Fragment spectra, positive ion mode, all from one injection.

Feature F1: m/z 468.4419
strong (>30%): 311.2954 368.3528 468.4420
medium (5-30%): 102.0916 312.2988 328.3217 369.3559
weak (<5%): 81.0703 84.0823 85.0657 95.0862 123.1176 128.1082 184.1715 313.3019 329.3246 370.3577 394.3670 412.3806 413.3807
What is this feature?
[M+H]+ of C29H57NO3; a weak lead is CCCCCCCCCCCCCCCCCC(=O)OCCN1C(C)(C)CC(O)CC1(C)C or something close to it. Confidence 0.63. tR 508 s.
Ranked candidates for C29H57NO3 [M+H]+: CCCCCCCCCCCCCCCCCC(=O)OCCN1C(C)(C)CC(O)CC1(C)C, p=0.63; something else, p=0.37
Assigned peaks: 468.4420 = C29H58NO3+ (precursor); 368.3528 = C23H46NO2+; 328.3217 = C20H42NO2+; 311.2954 = C20H39O2+; 102.0916 = C5H12NO+

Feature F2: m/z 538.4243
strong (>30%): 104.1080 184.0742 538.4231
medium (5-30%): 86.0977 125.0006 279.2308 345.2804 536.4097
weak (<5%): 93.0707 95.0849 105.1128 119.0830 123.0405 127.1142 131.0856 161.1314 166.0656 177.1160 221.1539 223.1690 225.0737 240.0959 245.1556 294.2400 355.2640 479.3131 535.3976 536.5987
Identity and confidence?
Tentatively the lipid LPC O-20:0 (C28H60NO6P, [M+H]+). Confidence 0.66. tR 510 s.
Assigned peaks: 538.4231 = C28H61NO6P+ (precursor); 125.0006 = C2H6O4P+; 104.1080 = C5H14NO+; 93.0707 = C7H9+

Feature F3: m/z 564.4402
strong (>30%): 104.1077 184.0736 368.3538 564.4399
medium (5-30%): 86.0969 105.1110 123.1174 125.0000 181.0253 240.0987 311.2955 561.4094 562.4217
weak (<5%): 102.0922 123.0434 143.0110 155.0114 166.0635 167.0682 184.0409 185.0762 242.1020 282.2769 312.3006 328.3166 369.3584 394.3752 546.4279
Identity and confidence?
Tentatively the lipid LPC O-22:1 (C30H62NO6P, [M+H]+). Confidence 0.91. tR 513 s.
Assigned peaks: 564.4399 = C30H63NO6P+ (precursor); 368.3538 = C23H46NO2+; 311.2955 = C20H39O2+; 125.0000 = C2H6O4P+; 123.1174 = C9H15+; 104.1077 = C5H14NO+; 86.0969 = C5H12N+

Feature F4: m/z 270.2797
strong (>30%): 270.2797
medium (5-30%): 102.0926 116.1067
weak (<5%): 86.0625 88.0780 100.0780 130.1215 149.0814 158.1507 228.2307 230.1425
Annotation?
Ion formula probably C17H36NO+. This spectrum alone may not be enough to confirm it. Confidence 0.70. tR 513 s.
Ranked candidates for C17H35NO [M+H]+: Heptadecanamide, CCCCCCCCCCCCCCCCC(N)=O, p=0.11; something else, p=0.89
Assigned peaks: 270.2797 = C17H36NO+ (precursor); 116.1067 = C6H14NO+; 102.0926 = C5H12NO+

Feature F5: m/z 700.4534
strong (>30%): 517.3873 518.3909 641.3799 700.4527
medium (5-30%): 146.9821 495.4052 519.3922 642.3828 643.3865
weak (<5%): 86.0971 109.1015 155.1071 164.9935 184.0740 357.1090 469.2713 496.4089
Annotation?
C35H68NNaO9P+; most likely C35H68NO9P as [M+Na]+. No structure assigned. Confidence 0.95. tR 514 s.
Assigned peaks: 700.4527 = C35H68NNaO9P+ (precursor); 641.3799 = C32H59NaO9P+ (loss of C3H9N); 517.3873 = C30H54NaO5+; 146.9821 = C2H5NaO4P+; 86.0971 = C5H12N+

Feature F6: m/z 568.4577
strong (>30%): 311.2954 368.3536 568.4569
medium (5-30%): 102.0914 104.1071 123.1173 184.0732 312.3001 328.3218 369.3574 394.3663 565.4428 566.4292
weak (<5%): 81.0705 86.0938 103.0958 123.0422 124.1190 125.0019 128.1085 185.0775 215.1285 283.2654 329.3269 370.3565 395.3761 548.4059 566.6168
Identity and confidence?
C33H62NO6+; most likely C33H61NO6 as [M+H]+. No structure assigned. Confidence 0.85. tR 515 s.
Ranked candidates for C33H61NO6 [M+H]+: CCCCCCCCCCCCCCCCCC(=O)OCCN1C(C)(C)CC(OC(=O)CCC(=O)O)CC1(C)C (in silico), p=0.22; something else, p=0.78
Assigned peaks: 568.4569 = C33H62NO6+ (precursor); 368.3536 = C23H46NO2+; 328.3218 = C20H42NO2+; 311.2954 = C20H39O2+; 123.1173 = C9H15+; 104.1071 = C5H14NO+; 102.0914 = C5H12NO+

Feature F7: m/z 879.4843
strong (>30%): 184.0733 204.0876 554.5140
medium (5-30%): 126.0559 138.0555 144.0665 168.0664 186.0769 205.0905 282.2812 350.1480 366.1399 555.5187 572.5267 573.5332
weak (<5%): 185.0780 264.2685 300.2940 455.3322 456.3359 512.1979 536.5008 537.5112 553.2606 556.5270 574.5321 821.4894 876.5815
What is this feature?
Fragments with one fitting formula: 168.0664 C8H10NO3+, 144.0665 C6H10NO3+, 138.0555 C7H8NO2+, 126.0559 C6H8NO2+. No formula scored well. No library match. tR 523 s.

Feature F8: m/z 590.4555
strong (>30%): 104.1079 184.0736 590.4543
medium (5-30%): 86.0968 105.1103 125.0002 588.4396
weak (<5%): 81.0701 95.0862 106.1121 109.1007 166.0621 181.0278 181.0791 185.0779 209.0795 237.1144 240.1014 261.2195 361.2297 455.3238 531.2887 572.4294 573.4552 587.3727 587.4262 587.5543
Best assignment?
Tentatively the lipid LPC O-24:2 (C32H64NO6P, [M+H]+). Confidence 0.53. tR 525 s.
Assigned peaks: 590.4543 = C32H65NO6P+ (precursor); 125.0002 = C2H6O4P+; 104.1079 = C5H14NO+; 86.0968 = C5H12N+

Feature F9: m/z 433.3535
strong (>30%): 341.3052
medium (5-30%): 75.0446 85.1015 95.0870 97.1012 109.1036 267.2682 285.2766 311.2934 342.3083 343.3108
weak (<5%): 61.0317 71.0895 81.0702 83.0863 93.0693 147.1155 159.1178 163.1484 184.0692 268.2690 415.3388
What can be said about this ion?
Fragments with one fitting formula: 97.1012 C7H13+, 85.1015 C6H13+, 75.0446 C3H7O2+. Formula candidates: C24H49O6+, score 0.49; C25H45N4O2+, score 0.13. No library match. tR 525 s.

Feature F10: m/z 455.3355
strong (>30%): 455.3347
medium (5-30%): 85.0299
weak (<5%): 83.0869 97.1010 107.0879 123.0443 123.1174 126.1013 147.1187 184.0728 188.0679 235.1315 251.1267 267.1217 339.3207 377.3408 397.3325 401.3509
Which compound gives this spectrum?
Fragments with one fitting formula: 123.1174 C9H15+, 123.0443 C7H7O2+, 97.1010 C7H13+. No formula scored well. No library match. tR 526 s.

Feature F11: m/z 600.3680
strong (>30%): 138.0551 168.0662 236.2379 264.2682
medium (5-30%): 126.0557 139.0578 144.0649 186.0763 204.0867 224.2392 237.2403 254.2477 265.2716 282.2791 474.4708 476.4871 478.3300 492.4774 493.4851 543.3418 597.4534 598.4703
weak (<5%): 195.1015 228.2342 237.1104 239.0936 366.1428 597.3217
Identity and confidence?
Fragments with one fitting formula: 168.0662 C8H10NO3+, 138.0551 C7H8NO2+, 126.0557 C6H8NO2+. No formula scored well. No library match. tR 539 s.

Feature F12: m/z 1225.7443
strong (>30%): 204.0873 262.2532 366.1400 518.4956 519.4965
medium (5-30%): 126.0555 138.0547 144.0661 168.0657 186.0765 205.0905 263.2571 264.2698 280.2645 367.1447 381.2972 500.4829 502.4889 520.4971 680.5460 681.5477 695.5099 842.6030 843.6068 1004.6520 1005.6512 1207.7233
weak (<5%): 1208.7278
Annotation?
Fragments with one fitting formula: 144.0661 C6H10NO3+, 126.0555 C6H8NO2+. No formula scored well. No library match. tR 544 s.

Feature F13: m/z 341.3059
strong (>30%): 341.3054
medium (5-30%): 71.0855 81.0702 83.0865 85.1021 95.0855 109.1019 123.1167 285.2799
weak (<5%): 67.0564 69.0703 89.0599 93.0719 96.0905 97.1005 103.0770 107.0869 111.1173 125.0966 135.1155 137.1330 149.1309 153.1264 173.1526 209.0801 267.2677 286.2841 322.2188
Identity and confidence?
Probably MG 18:0, C21H42O4, as [M+H-H2O]+. Confidence 0.70. tR 546 s.
Assigned peaks: 341.3054 = C21H41O3+ (precursor); 285.2799 = C18H37O2+ (loss of C3H4O); 137.1330 = C10H17+; 125.0966 = C8H13O+; 123.1167 = C9H15+; 111.1173 = C8H15+; 109.1019 = C8H13+; 97.1005 = C7H13+; 95.0855 = C7H11+; 85.1021 = C6H13+; 83.0865 = C6H11+; 81.0702 = C6H9+; 71.0855 = C5H11+; 69.0703 = C5H9+

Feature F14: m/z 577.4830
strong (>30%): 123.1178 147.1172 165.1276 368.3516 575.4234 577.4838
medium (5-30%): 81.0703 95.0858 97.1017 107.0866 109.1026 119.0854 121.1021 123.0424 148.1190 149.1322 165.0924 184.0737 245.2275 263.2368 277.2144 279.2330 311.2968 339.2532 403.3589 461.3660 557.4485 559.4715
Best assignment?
Ion formula probably C36H65O5+. A better scan would help confirm this. Confidence 0.77. tR 549 s.
Assigned peaks: 577.4838 = C36H65O5+ (precursor); 403.3589 = C27H47O2+; 339.2532 = C20H35O4+; 279.2330 = C18H31O2+; 263.2368 = C18H31O+; 245.2275 = C18H29+; 165.1276 = C11H17O+; 165.0924 = C10H13O2+; 149.1322 = C11H17+; 147.1172 = C11H15+; 123.1178 = C9H15+; 121.1021 = C9H13+; 119.0854 = C9H11+; 107.0866 = C8H11+; 97.1017 = C7H13+; 95.0858 = C7H11+; 81.0703 = C6H9+

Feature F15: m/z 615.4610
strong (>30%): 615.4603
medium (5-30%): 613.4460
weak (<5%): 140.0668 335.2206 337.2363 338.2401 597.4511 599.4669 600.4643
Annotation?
C36H64NaO6+; most likely C36H64O6 as [M+Na]+. No structure assigned. tR 551 s.

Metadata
Organism or sample type: Homo sapiens
Mass spectrometer: maXis
Preparation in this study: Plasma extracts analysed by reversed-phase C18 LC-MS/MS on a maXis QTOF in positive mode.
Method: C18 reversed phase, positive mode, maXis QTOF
Material: blood plasma
Study: ONR - Human-Plasma - QTOF
MassIVE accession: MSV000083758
